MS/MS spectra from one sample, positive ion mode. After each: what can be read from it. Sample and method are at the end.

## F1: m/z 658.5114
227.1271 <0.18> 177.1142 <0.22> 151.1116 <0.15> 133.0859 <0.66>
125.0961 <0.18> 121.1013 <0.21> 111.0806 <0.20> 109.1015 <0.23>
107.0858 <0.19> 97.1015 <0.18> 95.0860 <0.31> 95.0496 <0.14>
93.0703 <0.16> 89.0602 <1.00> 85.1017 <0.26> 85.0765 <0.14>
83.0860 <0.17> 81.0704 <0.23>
Ion formula probably C33H72NO11+. This scan alone may not settle the call. Retention 5.9 min.
Annotated peaks: 81.0704 C6H9+ | 83.0860 C6H11+ | 85.1017 C6H13+ | 89.0602 C4H9O2+ | 93.0703 C7H9+ | 95.0496 C6H7O+ | 95.0860 C7H11+ | 97.1015 C7H13+ | 107.0858 C8H11+ | 109.1015 C8H13+ | 111.0806 C7H11O+ | 151.1116 C10H15O+ | 177.1142 C11H15NO+• | 227.1271 C12H19O4+

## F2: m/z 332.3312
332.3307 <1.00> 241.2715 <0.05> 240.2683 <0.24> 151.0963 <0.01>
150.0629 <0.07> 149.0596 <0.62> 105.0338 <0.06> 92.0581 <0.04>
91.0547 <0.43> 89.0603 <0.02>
The ion is C23H42N+. Retention 5.9 min.

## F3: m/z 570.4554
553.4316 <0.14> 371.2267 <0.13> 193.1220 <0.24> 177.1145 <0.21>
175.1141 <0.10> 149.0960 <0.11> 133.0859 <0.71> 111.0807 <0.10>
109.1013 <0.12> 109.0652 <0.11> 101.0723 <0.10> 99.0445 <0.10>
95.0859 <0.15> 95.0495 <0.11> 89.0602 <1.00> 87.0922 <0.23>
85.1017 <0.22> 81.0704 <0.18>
Ion formula probably C29H64NO9+. This scan alone may not settle the call. Retention 5.9 min.
Annotated peaks: 81.0704 C6H9+ | 85.1017 C6H13+ | 89.0602 C4H9O2+ | 95.0495 C6H7O+ | 95.0859 C7H11+ | 99.0445 C5H7O2+ | 109.0652 C7H9O+ | 109.1013 C8H13+ | 111.0807 C7H11O+ | 177.1145 C11H15NO+• | 193.1220 C12H17O2+ | 371.2267 C16H35O9+ | 553.4316 C29H61O9+ (loss of NH3)

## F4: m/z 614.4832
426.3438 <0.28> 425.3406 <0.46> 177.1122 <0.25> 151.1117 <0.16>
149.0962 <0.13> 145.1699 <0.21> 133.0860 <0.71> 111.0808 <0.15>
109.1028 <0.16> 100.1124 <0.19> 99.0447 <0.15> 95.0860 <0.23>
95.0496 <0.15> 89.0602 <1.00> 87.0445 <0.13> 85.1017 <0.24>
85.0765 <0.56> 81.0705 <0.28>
C31H68NO10+; most likely C31H64O10 as [M+NH4]+. No structure assigned. Retention 6.0 min.
Chance of each structure for C31H64O10 [M+NH4]+: 0.20 CCCCCCCCCCCCCOCCOCCOCCOCCOCCOCCOCCOCCOCCO | 0.80 something else
Annotated peaks: 81.0705 C6H9+ | 85.1017 C6H13+ | 87.0445 C4H7O2+ | 89.0602 C4H9O2+ | 95.0496 C6H7O+ | 95.0860 C7H11+ | 99.0447 C5H7O2+ | 111.0808 C7H11O+ | 151.1117 C10H15O+ | 177.1122 C8H17O4+

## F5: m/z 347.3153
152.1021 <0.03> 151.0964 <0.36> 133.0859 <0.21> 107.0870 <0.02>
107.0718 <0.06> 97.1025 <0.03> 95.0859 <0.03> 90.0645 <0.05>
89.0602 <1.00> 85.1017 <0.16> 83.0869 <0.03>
[M+H]+ of C20H42O4; probably 2-[2-(2-tetradecoxyethoxy)ethoxy]ethanol, CCCCCCCCCCCCCCOCCOCCOCCO or a near isomer. Retention 6.0 min.
Chance of each structure for C20H42O4 [M+H]+: 0.72 2-[2-(2-tetradecoxyethoxy)ethoxy]ethanol, CCCCCCCCCCCCCCOCCOCCOCCO | 0.28 something else
Annotated peaks: 85.1017 C6H13+ | 151.0964 C6H15O4+

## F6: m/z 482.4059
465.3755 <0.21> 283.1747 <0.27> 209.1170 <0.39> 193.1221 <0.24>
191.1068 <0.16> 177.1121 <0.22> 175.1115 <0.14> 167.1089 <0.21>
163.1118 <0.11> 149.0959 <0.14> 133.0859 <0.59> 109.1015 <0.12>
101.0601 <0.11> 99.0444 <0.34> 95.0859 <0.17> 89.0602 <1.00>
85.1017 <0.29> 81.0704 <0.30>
C25H56NO7+; most likely C25H52O7 as [M+NH4]+. No structure assigned. This scan alone may not settle the call. Retention 6.0 min.
Chance of each structure for C25H52O7 [M+NH4]+: 0.28 CCCCCCCCCCCCCOCCOCCOCCOCCOCCOCCO | 0.09 CC(C)CCCCCCCCCCOCCOCCOCCOCCOCCOCCO | 0.63 something else
Annotated peaks: 81.0704 C6H9+ | 85.1017 C6H13+ | 95.0859 C7H11+ | 99.0444 C5H7O2+ | 101.0601 C5H9O2+ | 109.1015 C8H13+ | 163.1118 C11H15O+ | 175.1115 C12H15O+ | 191.1068 C12H15O2+ | 193.1221 C12H17O2+ | 209.1170 C12H17O3+ | 283.1747 C12H27O7+

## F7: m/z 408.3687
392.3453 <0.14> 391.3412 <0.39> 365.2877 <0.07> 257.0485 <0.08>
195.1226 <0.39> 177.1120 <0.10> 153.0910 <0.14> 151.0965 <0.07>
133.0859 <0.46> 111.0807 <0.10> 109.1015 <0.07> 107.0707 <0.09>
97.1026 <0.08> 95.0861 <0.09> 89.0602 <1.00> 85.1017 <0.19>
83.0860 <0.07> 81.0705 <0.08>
[M+NH4]+ of C22H46O5; a weak lead is 2-[2-[2-(2-tetradecoxyethoxy)ethoxy]ethoxy]ethanol, CCCCCCCCCCCCCCOCCOCCOCCOCCO or something close to it. Retention 6.0 min.
Chance of each structure for C22H46O5 [M+NH4]+: 0.67 2-[2-[2-(2-tetradecoxyethoxy)ethoxy]ethoxy]ethanol, CCCCCCCCCCCCCCOCCOCCOCCOCCO | 0.33 something else
Annotated peaks: 81.0705 C6H9+ | 83.0860 C6H11+ | 85.1017 C6H13+ | 95.0861 C7H11+ | 107.0707 C4H11O3+ | 109.1015 C8H13+ | 111.0807 C7H11O+ | 151.0965 C6H15O4+ | 195.1226 C8H19O5+ | 391.3412 C22H47O5+ (loss of NH3)

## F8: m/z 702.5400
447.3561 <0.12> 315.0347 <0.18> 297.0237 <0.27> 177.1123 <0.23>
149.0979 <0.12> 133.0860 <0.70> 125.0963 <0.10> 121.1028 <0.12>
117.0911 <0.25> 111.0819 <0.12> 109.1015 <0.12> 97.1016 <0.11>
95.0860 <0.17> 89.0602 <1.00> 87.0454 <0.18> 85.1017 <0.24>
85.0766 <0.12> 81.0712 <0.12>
Small ions: 117.0911 C6H13O2+, 109.1015 C8H13+, 97.1016 C7H13+, 95.0860 C7H11+, 89.0602 C4H9O2+, 85.1017 C6H13+, 85.0766 C4H9N2+. Possible markers: 89.0602 (polyethylene glycol unit). Retention 6.0 min.

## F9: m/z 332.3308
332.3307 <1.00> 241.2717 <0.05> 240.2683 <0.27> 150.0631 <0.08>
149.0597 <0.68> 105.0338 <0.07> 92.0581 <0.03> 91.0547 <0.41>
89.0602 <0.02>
The ion is C23H42N+. Retention 6.0 min.

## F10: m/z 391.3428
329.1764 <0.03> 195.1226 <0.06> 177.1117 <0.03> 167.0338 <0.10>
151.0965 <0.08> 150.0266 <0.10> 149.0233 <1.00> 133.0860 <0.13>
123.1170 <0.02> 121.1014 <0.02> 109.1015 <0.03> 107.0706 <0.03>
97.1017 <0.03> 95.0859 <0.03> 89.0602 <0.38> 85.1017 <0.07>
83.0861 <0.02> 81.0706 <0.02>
The ion is C22H47O5+. May be an in-source fragment. Retention 6.0 min.

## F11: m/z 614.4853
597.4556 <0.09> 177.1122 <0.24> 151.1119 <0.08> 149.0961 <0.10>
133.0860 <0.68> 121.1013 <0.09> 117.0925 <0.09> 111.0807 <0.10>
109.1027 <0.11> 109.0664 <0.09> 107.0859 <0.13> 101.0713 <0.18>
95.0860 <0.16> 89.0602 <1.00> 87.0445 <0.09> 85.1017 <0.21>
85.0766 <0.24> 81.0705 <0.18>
C31H68NO10+; most likely C31H64O10 as [M+NH4]+. No structure assigned. This scan alone may not settle the call. Retention 6.1 min.
Chance of each structure for C31H64O10 [M+NH4]+: 0.34 CCCCCCCCCCCCCOCCOCCOCCOCCOCCOCCOCCOCCOCCO | 0.09 CC(C)CCCCCCCCCCOCCOCCOCCOCCOCCOCCOCCOCCOCCO | 0.57 something else
Annotated peaks: 81.0705 C6H9+ | 85.1017 C6H13+ | 87.0445 C4H7O2+ | 89.0602 C4H9O2+ | 95.0860 C7H11+ | 107.0859 C8H11+ | 111.0807 C7H11O+ | 151.1119 C10H15O+ | 177.1122 C8H17O4+ | 597.4556 C31H65O10+ (loss of NH3)

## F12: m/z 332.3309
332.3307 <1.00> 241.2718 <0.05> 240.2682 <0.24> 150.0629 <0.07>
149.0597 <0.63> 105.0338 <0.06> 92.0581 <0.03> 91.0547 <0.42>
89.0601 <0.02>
The ion is C23H42N+. Retention 6.1 min.

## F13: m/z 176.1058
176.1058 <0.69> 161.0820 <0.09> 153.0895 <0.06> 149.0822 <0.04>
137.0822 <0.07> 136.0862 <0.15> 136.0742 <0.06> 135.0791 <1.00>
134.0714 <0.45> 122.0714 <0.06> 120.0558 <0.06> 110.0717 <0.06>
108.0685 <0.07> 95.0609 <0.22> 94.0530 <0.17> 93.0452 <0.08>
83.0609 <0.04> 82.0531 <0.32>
Ion formula probably C11H14NO+. This scan alone may not settle the call. Retention 6.1 min.

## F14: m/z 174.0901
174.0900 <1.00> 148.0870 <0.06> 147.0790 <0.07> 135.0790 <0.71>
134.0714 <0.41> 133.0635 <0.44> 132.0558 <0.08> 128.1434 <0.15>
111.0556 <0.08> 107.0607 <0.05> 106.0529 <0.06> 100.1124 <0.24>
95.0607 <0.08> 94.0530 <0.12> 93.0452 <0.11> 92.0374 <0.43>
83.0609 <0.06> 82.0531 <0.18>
Small ions: 134.0714 C7H8N3+, 132.0558 C7H6N3+, 107.0607 C6H7N2+. Retention 6.1 min.

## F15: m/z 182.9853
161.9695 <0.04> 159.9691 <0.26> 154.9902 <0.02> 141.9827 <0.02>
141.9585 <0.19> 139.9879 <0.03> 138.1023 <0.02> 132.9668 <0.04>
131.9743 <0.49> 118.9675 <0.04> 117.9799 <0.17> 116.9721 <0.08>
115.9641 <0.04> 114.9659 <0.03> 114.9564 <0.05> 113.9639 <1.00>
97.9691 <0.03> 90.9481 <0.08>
Likely inorganic or metal-containing ion. Retention 6.1 min.

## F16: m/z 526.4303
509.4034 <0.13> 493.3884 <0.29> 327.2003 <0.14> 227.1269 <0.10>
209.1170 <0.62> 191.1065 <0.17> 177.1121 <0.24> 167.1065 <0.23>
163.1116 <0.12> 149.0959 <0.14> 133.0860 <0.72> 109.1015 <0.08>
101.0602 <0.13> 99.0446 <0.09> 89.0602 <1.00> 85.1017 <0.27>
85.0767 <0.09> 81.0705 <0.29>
C27H60NO8+; most likely C27H56O8 as [M+NH4]+. No structure assigned. Retention 6.2 min.
Chance of each structure for C27H56O8 [M+NH4]+: 0.17 CCCCCCCCCCCCCOCCOCCOCCOCCOCCOCCOCCO | 0.05 CC(C)CCCCCCCCCCOCCOCCOCCOCCOCCOCCOCCO | 0.78 something else
Annotated peaks: 81.0705 C6H9+ | 85.1017 C6H13+ | 99.0446 C5H7O2+ | 101.0602 C5H9O2+ | 109.1015 C8H13+ | 163.1116 C11H15O+ | 167.1065 C10H15O2+ | 191.1065 C12H15O2+ | 209.1170 C12H17O3+ | 327.2003 C14H31O8+ | 509.4034 C27H57O8+ (loss of NH3)

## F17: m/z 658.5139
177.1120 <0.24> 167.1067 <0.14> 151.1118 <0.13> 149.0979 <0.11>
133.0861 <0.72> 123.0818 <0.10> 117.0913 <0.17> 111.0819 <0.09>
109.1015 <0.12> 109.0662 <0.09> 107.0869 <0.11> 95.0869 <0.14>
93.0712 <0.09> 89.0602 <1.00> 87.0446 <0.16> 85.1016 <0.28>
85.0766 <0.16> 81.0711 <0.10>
Ion formula probably C33H72NO11+. Retention 6.2 min.
Chance of each structure for C33H68O11 [M+NH4]+: 0.25 C13-Alcohol-10-ethoxylate, CCCCCCCCCCCCCOCCOCCOCCOCCOCCOCCOCCOCCOCCOCCO | 0.03 CC(C)CCCCCCCCCCOCCOCCOCCOCCOCCOCCOCCOCCOCCOCCO | 0.72 something else
Annotated peaks: 85.1016 C6H13+ | 87.0446 C4H7O2+ | 89.0602 C4H9O2+ | 109.1015 C8H13+ | 117.0913 C6H13O2+ | 151.1118 C10H15O+ | 167.1067 C10H15O2+ | 177.1120 C8H17O4+

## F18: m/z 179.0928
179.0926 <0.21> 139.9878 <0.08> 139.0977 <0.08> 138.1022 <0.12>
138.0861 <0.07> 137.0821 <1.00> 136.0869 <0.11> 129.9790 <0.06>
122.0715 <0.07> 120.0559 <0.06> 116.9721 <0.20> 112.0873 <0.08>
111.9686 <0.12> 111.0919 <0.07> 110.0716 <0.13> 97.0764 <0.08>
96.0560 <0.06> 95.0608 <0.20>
C8H11N4O+; most likely C8H10N4O as [M+H]+. No structure assigned. Retention 6.2 min.
Annotated peaks: 95.0608 C5H7N2+ (loss of C3H4N2O) | 96.0560 C4H6N3+ (loss of C4H5NO) | 97.0764 C5H9N2+ (loss of C3H2N2O) | 110.0716 C5H8N3+ (loss of C3H3NO) | 111.0919 C6H11N2+ (loss of C2N2O) | 112.0873 C5H10N3+ (loss of C3HNO) | 120.0559 C6H6N3+ (loss of C2H5NO) | 122.0715 C6H8N3+ (loss of C2H3NO) | 136.0869 C7H10N3+ (loss of HNCO) | 137.0821 C6H9N4+ (loss of C2H2O) | 179.0926 C8H11N4O+ (precursor)

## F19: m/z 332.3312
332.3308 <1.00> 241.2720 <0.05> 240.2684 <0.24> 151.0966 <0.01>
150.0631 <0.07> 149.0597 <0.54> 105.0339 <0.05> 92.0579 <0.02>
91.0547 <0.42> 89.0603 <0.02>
The ion is C23H42N+. Class: Benzene and substituted derivatives. Retention 6.2 min.
Annotated peaks: 91.0547 C7H7+ | 240.2684 C16H34N+ (loss of C7H8) | 332.3308 C23H42N+ (precursor)

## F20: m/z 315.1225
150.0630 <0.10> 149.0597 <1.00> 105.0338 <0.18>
[M+H]+ of C18H18O5; probably Diethylene glycol dibenzoate, O=C(OCCOCCOC(=O)c1ccccc1)c1ccccc1 or a near isomer. Retention 6.2 min.
Chance of each structure for C18H18O5 [M+H]+: 0.42 Diethylene glycol dibenzoate, O=C(OCCOCCOC(=O)c1ccccc1)c1ccccc1 | 0.58 something else
Annotated peaks: 105.0338 C7H5O+ | 149.0597 C9H9O2+

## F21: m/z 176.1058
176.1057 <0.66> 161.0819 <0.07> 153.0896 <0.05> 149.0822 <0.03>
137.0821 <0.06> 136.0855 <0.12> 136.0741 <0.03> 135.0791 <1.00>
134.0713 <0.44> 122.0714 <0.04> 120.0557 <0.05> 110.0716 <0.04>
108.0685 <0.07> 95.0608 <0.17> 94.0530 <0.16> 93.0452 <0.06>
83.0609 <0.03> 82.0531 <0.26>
Small ions: 134.0713 C7H8N3+. Retention 6.2 min.

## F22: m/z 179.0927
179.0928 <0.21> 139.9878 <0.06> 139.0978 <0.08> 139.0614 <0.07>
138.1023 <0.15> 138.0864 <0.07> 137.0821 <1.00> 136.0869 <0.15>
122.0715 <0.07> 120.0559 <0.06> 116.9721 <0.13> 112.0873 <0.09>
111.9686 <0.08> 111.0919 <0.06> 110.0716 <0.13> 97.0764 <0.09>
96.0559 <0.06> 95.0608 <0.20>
C8H11N4O+; most likely C8H10N4O as [M+H]+. No structure assigned. Retention 6.3 min.
Annotated peaks: 95.0608 C5H7N2+ (loss of C3H4N2O) | 96.0559 C4H6N3+ (loss of C4H5NO) | 97.0764 C5H9N2+ (loss of C3H2N2O) | 110.0716 C5H8N3+ (loss of C3H3NO) | 111.0919 C6H11N2+ (loss of C2N2O) | 112.0873 C5H10N3+ (loss of C3HNO) | 120.0559 C6H6N3+ (loss of C2H5NO) | 122.0715 C6H8N3+ (loss of C2H3NO) | 136.0869 C7H10N3+ (loss of HNCO) | 137.0821 C6H9N4+ (loss of C2H2O) | 139.0614 C5H7N4O+ (loss of C3H4) | 179.0928 C8H11N4O+ (precursor)

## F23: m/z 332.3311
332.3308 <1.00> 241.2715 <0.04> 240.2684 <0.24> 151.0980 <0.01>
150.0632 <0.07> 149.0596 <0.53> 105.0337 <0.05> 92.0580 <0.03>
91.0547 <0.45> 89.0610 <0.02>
The ion is C23H42N+. Retention 6.3 min.
Annotated peaks: 91.0547 C7H7+ | 240.2684 C16H34N+ (loss of C7H8) | 332.3308 C23H42N+ (precursor)

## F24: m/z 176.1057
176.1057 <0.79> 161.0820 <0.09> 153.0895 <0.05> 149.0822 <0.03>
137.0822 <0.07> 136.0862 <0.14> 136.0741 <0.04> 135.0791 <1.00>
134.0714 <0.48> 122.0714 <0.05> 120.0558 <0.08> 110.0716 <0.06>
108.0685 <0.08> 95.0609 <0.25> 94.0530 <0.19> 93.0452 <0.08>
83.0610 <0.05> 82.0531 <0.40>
Small ions: 134.0714 C7H8N3+, 120.0558 C6H6N3+. Retention 6.3 min.

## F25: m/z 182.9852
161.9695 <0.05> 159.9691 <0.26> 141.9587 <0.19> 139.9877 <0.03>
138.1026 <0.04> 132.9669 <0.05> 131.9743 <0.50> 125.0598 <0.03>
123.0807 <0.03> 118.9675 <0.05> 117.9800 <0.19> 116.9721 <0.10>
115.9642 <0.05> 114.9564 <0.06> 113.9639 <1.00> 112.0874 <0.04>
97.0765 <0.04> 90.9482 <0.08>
Likely inorganic or metal-containing ion. Retention 6.3 min.

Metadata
Listed for the study as a whole: Homo sapiens, environmental samples
Mass spectrometer: Orbitrap (Q-Exactive)
Study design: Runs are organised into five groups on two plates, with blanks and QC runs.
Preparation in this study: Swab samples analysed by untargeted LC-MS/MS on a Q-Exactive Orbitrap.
Material: swab
Repository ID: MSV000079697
